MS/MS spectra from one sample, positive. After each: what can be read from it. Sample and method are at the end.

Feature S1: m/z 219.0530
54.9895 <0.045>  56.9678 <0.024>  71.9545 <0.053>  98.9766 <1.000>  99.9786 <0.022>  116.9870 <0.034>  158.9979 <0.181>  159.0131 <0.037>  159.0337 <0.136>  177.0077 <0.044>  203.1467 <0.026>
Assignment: Likely metal adduct ion. Retention 1.0 min.

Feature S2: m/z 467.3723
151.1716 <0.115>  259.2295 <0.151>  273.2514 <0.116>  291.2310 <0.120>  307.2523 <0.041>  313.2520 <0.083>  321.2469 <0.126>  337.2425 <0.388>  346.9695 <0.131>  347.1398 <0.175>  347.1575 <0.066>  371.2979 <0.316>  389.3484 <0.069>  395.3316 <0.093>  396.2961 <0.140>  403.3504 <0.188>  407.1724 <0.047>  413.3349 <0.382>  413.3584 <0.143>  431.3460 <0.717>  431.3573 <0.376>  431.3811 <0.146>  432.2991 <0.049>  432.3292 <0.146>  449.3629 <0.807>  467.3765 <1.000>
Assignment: Tentative composition C28H51O5+. Retention 1.1 min.

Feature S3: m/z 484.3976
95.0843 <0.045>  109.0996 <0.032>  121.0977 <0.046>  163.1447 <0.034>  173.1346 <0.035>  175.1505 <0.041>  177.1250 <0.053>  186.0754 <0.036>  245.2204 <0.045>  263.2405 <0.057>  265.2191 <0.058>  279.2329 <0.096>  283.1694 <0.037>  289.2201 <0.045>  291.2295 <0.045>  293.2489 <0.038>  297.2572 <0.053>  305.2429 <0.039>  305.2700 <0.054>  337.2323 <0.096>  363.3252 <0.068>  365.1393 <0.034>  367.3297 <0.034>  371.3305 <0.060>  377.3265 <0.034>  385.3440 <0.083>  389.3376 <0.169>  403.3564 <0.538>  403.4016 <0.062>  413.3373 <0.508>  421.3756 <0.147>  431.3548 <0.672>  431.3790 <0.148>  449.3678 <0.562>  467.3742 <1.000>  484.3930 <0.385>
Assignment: Tentative composition C28H54NO5+. This ion alone may not settle the call. Retention 1.2 min.
Assigned peaks: 467.3742 C28H51O5+ (NH3 lost); 431.3790 C28H49NO2+•; 431.3548 C28H47O3+ (2 H2O + NH3 lost); 403.3564 C27H47O2+ (CH7NO3 lost); 371.3305 C26H43O+; 363.3252 C24H43O2+; 305.2700 C17H37O4+; 279.2329 C18H31O2+

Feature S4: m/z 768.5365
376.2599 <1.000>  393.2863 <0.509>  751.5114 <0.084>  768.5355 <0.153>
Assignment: Tentative composition C42H70N7O6+. This ion alone may not settle the call. Retention 0.8 min.
Assigned peaks: 768.5355 C42H70N7O6+ precursor; 751.5114 C42H67N6O6+ (NH3 lost); 393.2863 C21H37N4O3+; 376.2599 C21H34N3O3+

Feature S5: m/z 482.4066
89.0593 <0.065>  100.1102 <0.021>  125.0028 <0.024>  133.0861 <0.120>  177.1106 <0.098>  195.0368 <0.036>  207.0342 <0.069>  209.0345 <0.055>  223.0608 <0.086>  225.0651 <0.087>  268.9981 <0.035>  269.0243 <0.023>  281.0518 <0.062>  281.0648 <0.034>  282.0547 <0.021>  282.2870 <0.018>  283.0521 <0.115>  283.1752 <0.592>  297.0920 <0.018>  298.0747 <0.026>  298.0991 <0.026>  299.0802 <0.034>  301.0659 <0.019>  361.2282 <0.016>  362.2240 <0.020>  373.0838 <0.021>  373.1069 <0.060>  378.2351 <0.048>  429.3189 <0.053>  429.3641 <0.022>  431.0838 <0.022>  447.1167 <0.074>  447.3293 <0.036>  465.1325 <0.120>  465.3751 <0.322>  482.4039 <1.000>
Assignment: Tentative composition C25H56NO7+. A better scan would help confirm this. Retention 2.3 min.

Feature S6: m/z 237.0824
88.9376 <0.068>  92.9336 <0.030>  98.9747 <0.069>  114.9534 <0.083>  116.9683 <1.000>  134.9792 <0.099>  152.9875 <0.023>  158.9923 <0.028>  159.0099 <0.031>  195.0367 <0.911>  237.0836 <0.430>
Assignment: Likely calcium adduct ion: CaC8H21O3S+. Retention 1.1 min.

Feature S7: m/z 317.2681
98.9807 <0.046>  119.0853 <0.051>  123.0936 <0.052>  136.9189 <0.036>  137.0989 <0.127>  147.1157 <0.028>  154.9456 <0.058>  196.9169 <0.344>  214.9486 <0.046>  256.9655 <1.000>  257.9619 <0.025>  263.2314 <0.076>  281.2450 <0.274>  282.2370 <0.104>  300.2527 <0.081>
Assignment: Ion C18H37O4+, likely [M+H]+ of C18H36O4; structure open. Some main peaks are unassigned, so the spectrum may be mixed. Retention 3.0 min.

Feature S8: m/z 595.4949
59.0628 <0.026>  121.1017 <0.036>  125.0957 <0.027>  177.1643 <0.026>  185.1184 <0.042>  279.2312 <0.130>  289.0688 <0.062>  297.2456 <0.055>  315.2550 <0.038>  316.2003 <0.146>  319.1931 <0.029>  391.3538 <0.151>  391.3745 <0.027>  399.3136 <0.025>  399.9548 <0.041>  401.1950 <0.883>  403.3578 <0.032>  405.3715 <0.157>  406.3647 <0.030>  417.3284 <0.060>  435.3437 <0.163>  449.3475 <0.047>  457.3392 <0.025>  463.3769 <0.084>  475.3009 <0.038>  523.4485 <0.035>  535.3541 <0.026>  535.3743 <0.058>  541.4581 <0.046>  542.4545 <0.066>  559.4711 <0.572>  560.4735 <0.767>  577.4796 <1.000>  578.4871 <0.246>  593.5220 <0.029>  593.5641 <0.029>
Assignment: The ion is C36H67O6+. A better scan would help confirm this. Retention 2.6 min.

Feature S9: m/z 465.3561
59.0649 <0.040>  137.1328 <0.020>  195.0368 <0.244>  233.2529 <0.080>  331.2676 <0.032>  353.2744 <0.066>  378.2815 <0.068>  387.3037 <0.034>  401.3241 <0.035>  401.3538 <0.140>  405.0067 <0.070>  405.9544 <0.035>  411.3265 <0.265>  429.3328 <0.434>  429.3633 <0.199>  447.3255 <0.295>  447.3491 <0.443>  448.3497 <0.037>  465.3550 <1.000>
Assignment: Mass differences fit H2O to 447.3491, 3 H2O to 411.3265. Retention 1.1 min.

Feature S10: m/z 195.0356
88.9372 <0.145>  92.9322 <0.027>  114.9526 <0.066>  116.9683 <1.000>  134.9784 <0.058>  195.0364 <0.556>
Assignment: Likely inorganic or metal-containing ion. Retention 0.9 min.

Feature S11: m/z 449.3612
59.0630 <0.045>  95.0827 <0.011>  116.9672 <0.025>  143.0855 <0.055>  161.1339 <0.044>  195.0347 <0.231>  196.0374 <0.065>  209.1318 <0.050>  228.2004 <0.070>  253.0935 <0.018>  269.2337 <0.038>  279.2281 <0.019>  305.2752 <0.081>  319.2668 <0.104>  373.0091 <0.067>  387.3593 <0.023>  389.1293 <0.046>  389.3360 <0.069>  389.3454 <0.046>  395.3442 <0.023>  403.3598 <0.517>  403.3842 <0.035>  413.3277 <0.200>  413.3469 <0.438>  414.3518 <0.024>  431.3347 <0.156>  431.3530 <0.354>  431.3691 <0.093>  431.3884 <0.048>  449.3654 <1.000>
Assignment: Tentative composition C28H49O4+. Retention 2.0 min.

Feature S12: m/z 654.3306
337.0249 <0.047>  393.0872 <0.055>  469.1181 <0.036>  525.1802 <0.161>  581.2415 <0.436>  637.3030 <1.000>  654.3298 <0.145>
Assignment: [M+NH4]+ of C33H50O8P2; best candidate, uncertain: CC(C)(C)c1ccc(OP2(=O)OCC3(CO2)COP(=O)(Oc2ccc(C(C)(C)C)cc2C(C)(C)C)OC3)c(C(C)(C)C)c1. Retention 2.6 min.
Assigned peaks: 654.3298 C33H54NO8P2+ precursor; 637.3030 C33H51O8P2+ (NH3 lost); 581.2415 C29H43O8P2+ (C4H11N lost); 525.1802 C25H35O8P2+; 393.0872 C15H23O8P2+
Possible structures for C33H50O8P2 [M+NH4]+ (probability): CC(C)(C)c1ccc(OP2(=O)OCC3(CO2)COP(=O)(Oc2ccc(C(C)(C)C)cc2C(C)(C)C)OC3)c(C(C)(C)C)c1 (0.63); something else (0.37)

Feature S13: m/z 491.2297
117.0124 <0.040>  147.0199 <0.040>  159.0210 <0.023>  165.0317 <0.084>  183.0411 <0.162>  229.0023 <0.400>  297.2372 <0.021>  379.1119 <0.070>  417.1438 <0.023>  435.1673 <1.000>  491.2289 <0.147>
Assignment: Tentative composition C23H41O7P2+. Retention 2.0 min.

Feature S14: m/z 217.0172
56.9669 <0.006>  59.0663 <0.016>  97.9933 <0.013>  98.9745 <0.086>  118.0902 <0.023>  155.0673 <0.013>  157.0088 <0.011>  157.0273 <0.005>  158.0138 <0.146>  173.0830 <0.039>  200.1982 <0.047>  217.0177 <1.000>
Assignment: Likely iron adduct ion: FeC10H11NO+. Retention 1.1 min.

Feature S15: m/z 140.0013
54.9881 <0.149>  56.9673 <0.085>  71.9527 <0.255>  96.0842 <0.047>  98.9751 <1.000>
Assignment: Likely inorganic or metal-containing ion. Retention 1.1 min.

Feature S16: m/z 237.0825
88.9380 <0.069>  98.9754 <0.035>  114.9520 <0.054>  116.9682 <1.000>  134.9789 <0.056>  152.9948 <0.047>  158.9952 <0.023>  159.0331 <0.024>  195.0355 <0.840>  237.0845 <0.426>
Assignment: Likely calcium adduct ion: CaC8H21O3S+. Retention 2.2 min.

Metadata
Species: Homo sapiens
Sample metadata: treatment: electroconvulsive therapy; material: blood plasma; time: baseline before first ECT; clinical group: treatment-resistant depression; method: QTOF positive mode
Study: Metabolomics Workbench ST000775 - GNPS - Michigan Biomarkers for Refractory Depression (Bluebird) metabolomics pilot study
